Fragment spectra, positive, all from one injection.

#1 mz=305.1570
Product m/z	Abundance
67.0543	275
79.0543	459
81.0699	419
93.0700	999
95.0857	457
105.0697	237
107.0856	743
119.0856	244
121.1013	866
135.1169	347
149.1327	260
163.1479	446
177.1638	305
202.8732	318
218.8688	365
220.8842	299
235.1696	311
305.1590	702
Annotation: Tentative composition C18H25O2S+. The spectrum may be mixed. Retention time: 15.2 min. Collision energy 32.
Peaks:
m/z 67.0543 C5H7+
m/z 79.0543 C6H7+
m/z 81.0699 C6H9+
m/z 93.0700 C7H9+
m/z 95.0857 C7H11+
m/z 105.0697 C8H9+
m/z 107.0856 C8H11+
m/z 119.0856 C9H11+
m/z 121.1013 C9H13+
m/z 135.1169 C10H15+
m/z 149.1327 C11H17+
m/z 163.1479 C12H19+
m/z 177.1638 C13H21+
m/z 235.1696 C15H23O2+
m/z 305.1590 C18H25O2S+ precursor

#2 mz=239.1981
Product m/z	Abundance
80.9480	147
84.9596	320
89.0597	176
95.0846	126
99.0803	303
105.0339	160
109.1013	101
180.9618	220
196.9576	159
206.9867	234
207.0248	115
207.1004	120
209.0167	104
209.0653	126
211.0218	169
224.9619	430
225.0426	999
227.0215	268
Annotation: By mass alone: 89.0597 C4H9O2+. Often a marker: 89.0597 (polyethylene glycol unit); isomers are possible. Formula: undetermined. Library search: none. The spectrum may be mixed. Retention time: 15.2 min. Collision energy 32.

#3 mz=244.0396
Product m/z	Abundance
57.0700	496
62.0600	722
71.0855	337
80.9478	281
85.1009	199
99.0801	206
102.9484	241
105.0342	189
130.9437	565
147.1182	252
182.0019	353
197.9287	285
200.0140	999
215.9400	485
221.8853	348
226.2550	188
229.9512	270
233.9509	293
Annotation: By mass alone: 62.0600 C2H8NO+, 57.0700 C4H9+. Formula: undetermined. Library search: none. The spectrum may be mixed. Retention time: 15.2 min. Collision energy 32.

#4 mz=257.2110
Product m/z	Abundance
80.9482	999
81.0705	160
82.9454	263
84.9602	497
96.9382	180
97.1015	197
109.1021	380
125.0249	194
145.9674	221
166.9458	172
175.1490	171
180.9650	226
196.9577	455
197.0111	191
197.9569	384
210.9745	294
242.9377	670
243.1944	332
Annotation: By mass alone: 97.1015 C7H13+, 81.0705 C6H9+. Formula: undetermined. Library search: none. The spectrum may be mixed. Retention time: 15.3 min. Collision energy 32.

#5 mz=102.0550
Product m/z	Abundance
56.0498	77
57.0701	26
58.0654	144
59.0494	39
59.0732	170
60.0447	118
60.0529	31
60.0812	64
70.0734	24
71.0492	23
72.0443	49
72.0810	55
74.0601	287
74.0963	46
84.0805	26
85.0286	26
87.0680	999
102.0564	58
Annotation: Ion formula C4H8NO2+; adduct and structure open. A better scan would help confirm this. The spectrum may be mixed. Retention time: 15.3 min. Collision energy 32.

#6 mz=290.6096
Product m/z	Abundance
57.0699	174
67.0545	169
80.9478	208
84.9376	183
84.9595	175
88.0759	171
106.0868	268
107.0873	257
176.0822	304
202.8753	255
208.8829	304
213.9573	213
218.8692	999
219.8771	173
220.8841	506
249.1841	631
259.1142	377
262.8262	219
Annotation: By mass alone: 88.0759 C4H10NO+, 67.0545 C5H7+, 57.0699 C4H9+. Formula: undetermined. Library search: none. The spectrum may be mixed. Retention time: 15.4 min. Collision energy 32.

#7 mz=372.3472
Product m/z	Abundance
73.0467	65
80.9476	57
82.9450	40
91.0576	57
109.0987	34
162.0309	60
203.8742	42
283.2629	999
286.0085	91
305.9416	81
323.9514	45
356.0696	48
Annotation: Tentative composition C22H46NO3+. This ion alone may not settle the call. The spectrum may be mixed. Retention time: 15.4 min. Collision energy 32.
Peaks:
m/z 283.2629 C18H35O2+

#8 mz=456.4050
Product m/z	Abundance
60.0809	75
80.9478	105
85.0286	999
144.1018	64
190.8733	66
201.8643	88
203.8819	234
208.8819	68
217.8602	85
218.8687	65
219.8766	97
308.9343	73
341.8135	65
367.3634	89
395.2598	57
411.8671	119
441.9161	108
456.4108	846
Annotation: By mass alone: 144.1018 C7H14NO2+, 85.0286 C4H5O2+, 60.0809 C3H10N+. Often a marker: 85.0286 (the acylcarnitine marker); isomers are possible. Candidate ion formulas, none certain: C27H54NO4+ 0.24. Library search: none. The spectrum may be mixed. Retention time: 15.4 min. Collision energy 32.

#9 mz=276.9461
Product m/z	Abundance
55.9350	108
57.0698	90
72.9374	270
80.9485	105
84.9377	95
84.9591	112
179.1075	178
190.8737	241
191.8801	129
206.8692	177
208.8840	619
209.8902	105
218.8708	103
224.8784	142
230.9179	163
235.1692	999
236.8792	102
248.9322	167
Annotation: Reads as inorganic or metal-containing ion. The spectrum may be mixed. Retention time: 15.4 min. Collision energy 32.

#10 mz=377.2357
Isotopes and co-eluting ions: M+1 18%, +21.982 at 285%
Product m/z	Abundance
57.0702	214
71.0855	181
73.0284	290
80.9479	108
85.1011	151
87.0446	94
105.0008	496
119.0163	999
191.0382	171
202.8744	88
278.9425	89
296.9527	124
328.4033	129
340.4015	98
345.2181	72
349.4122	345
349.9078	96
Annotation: C19H37O5S+; most likely C19H36O5S as [M+H]+. No structure assigned. Likely class: Carboxylic acids and derivatives. Retention time: 15.5 min. Collision energy 32.
Peaks:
m/z 57.0702 C4H9+
m/z 71.0855 C5H11+
m/z 73.0284 C3H5O2+
m/z 85.1011 C6H13+
m/z 87.0446 C4H7O2+
m/z 105.0008 C3H5O2S+
m/z 119.0163 C4H7O2S+
m/z 191.0382 C7H11O4S+

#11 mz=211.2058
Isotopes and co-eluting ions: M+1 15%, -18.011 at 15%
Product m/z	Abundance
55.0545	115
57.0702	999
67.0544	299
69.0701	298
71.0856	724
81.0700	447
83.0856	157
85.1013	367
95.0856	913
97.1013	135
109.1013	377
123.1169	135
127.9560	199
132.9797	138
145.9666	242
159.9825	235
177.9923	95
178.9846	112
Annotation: [M+H-H2O]+ of C14H28O2; a weak lead is Myristic acid, CCCCCCCCCCCCCC(=O)O or something close to it. Likely class: Fatty Acyls. Retention time: 15.5 min. Collision energy 32.
Peaks:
m/z 55.0545 C4H7+
m/z 57.0702 C4H9+
m/z 67.0544 C5H7+
m/z 69.0701 C5H9+
m/z 71.0856 C5H11+
m/z 81.0700 C6H9+
m/z 83.0856 C6H11+
m/z 85.1013 C6H13+
m/z 95.0856 C7H11+
m/z 97.1013 C7H13+
m/z 109.1013 C8H13+
m/z 123.1169 C9H15+
Possible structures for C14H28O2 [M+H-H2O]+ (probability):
Myristic acid, CCCCCCCCCCCCCC(=O)O: 0.65
2-hydroxytetradecan-5-one, CCCCCCCCCC(=O)CCC(C)O: 0.08
1-hydroxytetradecan-4-one, CCCCCCCCCCC(=O)CCCO: 0.05
none of these: 0.22

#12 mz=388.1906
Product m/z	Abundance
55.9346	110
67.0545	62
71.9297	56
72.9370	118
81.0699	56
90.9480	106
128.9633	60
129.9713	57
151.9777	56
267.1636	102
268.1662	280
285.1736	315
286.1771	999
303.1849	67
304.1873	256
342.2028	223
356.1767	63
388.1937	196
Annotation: By mass alone: 81.0699 C6H9+, 67.0545 C5H7+. Formula: undetermined. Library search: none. The spectrum may be mixed. Retention time: 15.5 min. Collision energy 32.

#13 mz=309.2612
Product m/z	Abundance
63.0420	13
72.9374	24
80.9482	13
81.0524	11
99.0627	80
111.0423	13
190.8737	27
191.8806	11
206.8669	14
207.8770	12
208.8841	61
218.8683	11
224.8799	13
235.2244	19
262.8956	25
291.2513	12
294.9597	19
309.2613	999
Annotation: Formula: undetermined. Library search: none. The spectrum may be mixed. Retention time: 15.5 min. Collision energy 32.

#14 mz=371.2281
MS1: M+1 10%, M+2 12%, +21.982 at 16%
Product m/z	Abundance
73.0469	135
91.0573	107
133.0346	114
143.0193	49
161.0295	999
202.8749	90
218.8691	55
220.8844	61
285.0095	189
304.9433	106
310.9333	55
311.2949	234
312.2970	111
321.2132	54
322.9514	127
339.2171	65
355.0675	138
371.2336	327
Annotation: Tentative composition C16H35O9+. This spectrum alone may not be enough to confirm it. Retention time: 15.5 min. Collision energy 32.

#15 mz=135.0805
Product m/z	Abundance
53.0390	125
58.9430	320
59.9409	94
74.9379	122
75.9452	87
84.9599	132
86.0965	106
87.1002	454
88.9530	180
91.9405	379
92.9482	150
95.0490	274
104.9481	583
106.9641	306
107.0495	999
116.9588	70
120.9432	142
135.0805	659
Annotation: Precursor loses C2H4 to 107.0495. By mass alone: 107.0495 C7H7O+, 95.0490 C6H7O+, 86.0965 C5H12N+, 53.0390 C4H5+. Formula: undetermined. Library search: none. The spectrum may be mixed. Retention time: 15.6 min. Collision energy 32.

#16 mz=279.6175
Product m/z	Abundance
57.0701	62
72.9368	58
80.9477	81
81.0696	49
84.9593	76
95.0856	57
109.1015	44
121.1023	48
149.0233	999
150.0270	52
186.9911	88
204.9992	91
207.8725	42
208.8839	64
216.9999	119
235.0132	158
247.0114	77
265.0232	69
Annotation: By mass alone: 57.0701 C4H9+. Formula: undetermined. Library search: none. The spectrum may be mixed. Retention time: 15.6 min. Collision energy 32.

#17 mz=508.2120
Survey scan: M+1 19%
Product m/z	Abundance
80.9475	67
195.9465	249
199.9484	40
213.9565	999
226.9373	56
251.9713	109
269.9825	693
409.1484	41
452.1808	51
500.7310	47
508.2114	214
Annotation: Candidate ion formulas, none certain: C18H35N3NaO12+ 0.21. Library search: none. Retention time: 15.7 min. Collision energy 32.

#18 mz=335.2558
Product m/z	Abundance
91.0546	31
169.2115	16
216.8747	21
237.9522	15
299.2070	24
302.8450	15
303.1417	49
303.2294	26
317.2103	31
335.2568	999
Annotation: Tentative composition C19H36NaO3+. This ion alone may not settle the call. The spectrum may be mixed. Retention time: 15.7 min. Collision energy 32.

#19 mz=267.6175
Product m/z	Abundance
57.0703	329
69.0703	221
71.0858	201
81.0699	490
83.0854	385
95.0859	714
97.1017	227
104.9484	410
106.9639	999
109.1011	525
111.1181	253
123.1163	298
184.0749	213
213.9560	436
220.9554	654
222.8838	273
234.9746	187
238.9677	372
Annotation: By mass alone: 57.0703 C4H9+. Formula: undetermined. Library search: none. The spectrum may be mixed. Retention time: 15.7 min. Collision energy 32.

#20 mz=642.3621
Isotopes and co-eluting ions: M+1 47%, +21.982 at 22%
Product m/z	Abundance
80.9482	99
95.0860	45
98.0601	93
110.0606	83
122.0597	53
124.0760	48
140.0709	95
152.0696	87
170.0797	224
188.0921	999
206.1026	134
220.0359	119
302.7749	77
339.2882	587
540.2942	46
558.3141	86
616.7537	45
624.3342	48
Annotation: By mass alone: 140.0709 C7H10NO2+, 110.0606 C6H8NO+, 98.0601 C5H8NO+. Formula: undetermined. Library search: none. Retention time: 15.7 min. Collision energy 32.

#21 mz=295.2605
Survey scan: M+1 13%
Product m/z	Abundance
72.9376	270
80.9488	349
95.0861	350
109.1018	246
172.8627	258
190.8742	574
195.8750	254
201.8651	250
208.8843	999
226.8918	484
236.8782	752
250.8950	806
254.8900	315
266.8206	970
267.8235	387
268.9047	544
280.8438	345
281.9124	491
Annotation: Reads as inorganic or metal-containing ion. Retention time: 15.8 min. Collision energy 32.

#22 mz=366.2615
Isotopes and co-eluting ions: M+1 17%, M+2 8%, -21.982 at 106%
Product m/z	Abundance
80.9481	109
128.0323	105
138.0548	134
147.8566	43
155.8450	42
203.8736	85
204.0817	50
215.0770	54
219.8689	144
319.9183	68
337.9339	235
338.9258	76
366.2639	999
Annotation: Ion formula C19H37NNaO4+; adduct and structure open. A better scan would help confirm this. Retention time: 15.8 min. Collision energy 32.

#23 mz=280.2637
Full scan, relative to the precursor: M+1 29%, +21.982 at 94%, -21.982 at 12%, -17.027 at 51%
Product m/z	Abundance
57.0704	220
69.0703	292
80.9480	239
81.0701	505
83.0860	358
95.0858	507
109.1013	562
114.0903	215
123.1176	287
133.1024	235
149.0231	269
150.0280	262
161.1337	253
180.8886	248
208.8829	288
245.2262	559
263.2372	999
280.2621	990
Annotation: Precursor loses NH3 to 263.2372, H2O + NH3 to 245.2262. Candidate ion formulas, none certain: C18H34NO+ 0.88. If right, neutral C18H33NO, [M+H]+. Under C18H34NO+: main product ions: 263.2372 C18H31O+, 245.2262 C18H29+, 123.1176 C9H15+, 109.1013 C8H13+, 95.0858 C7H11+, 83.0860 C6H11+, 81.0701 C6H9+, 69.0703 C5H9+, 57.0704 C4H9+. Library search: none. Retention time: 15.8 min. Collision energy 32.

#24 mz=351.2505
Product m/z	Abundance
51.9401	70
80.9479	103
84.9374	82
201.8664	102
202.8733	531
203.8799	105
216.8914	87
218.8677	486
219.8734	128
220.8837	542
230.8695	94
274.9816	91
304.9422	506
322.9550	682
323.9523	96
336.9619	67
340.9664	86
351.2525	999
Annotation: Ion formula C19H36NaO4+; adduct and structure open. This ion alone may not settle the call. Some main peaks are unassigned, so the spectrum may be mixed. The spectrum may be mixed. Retention time: 15.8 min. Collision energy 32.

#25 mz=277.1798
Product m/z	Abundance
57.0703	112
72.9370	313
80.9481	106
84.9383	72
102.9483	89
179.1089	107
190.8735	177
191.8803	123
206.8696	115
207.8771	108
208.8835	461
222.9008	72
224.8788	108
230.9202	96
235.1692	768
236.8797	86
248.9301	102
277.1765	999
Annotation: Precursor loses C2H2O to 235.1692. By mass alone: 57.0703 C4H9+. Formula: undetermined. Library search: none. The spectrum may be mixed. Retention time: 15.8 min. Collision energy 32.

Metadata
Sample origin: Homo sapiens
Instrument: Thermo Q Exactive HF-X Orbitrap
Material: seminal plasma
Birth outcome: Live birth
Clinical group: low semen quality
Run details: seminal quality: LSQ
Data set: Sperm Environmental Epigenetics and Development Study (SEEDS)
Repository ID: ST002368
